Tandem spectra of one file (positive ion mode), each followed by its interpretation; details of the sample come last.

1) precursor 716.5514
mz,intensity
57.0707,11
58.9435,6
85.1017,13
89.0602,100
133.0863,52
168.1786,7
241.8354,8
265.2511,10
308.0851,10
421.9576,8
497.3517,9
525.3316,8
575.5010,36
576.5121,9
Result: Small ions: 133.0863 C6H13O3+, 89.0602 C4H9O2+, 85.1017 C6H13+. Observed at 22.4 min.

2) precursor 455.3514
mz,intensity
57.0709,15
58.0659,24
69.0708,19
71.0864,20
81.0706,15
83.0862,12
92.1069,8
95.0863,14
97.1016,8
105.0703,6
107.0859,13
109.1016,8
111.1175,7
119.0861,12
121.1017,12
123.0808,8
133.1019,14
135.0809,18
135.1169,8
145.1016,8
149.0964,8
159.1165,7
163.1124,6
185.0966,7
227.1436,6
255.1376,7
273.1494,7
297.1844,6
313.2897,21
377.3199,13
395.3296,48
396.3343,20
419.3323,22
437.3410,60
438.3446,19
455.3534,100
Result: Small ions: 135.0809 C9H11O+, 81.0706 C6H9+, 58.0659 C3H8N+. Observed at 22.4 min.

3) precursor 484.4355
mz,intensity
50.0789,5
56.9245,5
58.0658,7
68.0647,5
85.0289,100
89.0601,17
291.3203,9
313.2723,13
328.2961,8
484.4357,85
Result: Small ions: 89.0601 C4H9O2+, 85.0289 C4H5O2+, 58.0658 C3H8N+. Observed at 22.4 min.

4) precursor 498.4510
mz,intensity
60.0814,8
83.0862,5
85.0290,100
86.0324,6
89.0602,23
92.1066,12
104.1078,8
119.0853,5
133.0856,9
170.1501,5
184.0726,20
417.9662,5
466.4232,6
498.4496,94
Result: Small ions: 89.0602 C4H9O2+, 85.0290 C4H5O2+, 60.0814 C3H10N+. Observed at 22.5 min.

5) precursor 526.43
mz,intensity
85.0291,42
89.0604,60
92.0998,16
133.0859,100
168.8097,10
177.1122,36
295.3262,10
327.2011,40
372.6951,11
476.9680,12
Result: Small ions: 89.0604 C4H9O2+, 85.0291 C4H5O2+. Observed at 22.5 min.

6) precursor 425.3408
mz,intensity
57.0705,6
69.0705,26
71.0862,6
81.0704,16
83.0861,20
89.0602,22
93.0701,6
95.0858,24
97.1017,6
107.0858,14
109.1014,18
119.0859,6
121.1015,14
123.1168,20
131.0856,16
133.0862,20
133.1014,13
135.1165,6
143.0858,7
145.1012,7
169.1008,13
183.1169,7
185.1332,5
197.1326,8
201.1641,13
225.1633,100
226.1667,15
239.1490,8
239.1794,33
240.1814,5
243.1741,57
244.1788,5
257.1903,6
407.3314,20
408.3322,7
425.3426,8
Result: Small ions: 95.0858 C7H11+, 89.0602 C4H9O2+, 69.0705 C5H9+. Observed at 22.5 min.

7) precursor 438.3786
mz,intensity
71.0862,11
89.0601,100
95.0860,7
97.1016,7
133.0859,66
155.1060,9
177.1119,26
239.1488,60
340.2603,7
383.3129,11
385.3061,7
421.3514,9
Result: Small ions: 97.1016 C7H13+, 89.0601 C4H9O2+, 71.0862 C5H11+. Observed at 22.5 min.

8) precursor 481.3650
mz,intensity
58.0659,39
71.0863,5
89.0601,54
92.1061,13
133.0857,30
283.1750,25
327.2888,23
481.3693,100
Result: Small ions: 89.0601 C4H9O2+, 71.0863 C5H11+, 58.0659 C3H8N+. Observed at 22.5 min.

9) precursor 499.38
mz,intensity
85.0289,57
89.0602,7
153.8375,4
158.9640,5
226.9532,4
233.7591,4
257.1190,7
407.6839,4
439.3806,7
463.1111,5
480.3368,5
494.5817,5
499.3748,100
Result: Small ions: 89.0602 C4H9O2+, 85.0289 C4H5O2+. Observed at 22.5 min.

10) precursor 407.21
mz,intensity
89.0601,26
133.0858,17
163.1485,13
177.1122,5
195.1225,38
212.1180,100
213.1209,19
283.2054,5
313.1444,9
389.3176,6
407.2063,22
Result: Small ions: 163.1485 C12H19+, 89.0601 C4H9O2+. Observed at 22.5 min.

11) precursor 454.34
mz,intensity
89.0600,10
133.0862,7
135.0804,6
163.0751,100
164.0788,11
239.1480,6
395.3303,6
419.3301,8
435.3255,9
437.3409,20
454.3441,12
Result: Small ions: 133.0862 C6H13O3+, 89.0600 C4H9O2+. Observed at 22.6 min.

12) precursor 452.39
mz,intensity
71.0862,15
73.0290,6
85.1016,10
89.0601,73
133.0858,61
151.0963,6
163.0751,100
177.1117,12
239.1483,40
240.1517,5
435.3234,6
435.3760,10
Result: Small ions: 89.0601 C4H9O2+, 85.1016 C6H13+, 71.0862 C5H11+. Observed at 22.6 min.

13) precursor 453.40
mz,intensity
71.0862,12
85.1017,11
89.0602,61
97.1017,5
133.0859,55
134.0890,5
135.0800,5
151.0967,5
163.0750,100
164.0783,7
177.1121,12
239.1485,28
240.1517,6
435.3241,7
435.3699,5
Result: Small ions: 89.0602 C4H9O2+, 85.1017 C6H13+, 71.0862 C5H11+. Observed at 22.6 min.

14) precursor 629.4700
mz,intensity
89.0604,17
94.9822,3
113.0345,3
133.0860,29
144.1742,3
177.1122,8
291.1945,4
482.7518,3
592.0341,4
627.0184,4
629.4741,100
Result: Small ions: 113.0345 C4H5N2O2+, 89.0604 C4H9O2+. Observed at 22.7 min.

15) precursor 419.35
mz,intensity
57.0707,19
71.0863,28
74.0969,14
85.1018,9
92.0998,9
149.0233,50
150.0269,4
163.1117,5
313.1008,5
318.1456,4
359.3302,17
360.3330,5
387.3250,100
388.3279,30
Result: Small ions: 74.0969 C4H12N+, 71.0863 C5H11+, 57.0707 C4H9+. Observed at 22.7 min.

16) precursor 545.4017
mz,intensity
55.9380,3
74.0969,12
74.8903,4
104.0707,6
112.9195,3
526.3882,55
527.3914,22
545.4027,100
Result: Small ions: 104.0707 C4H10NO2+, 74.0969 C4H12N+. Observed at 22.7 min.

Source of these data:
Sample origin: Theonella swinhoei
Acquired on: Q Exactive
Preparation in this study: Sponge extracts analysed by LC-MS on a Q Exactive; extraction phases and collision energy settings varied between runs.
Study: Theonella swinhoei (white chemotype)
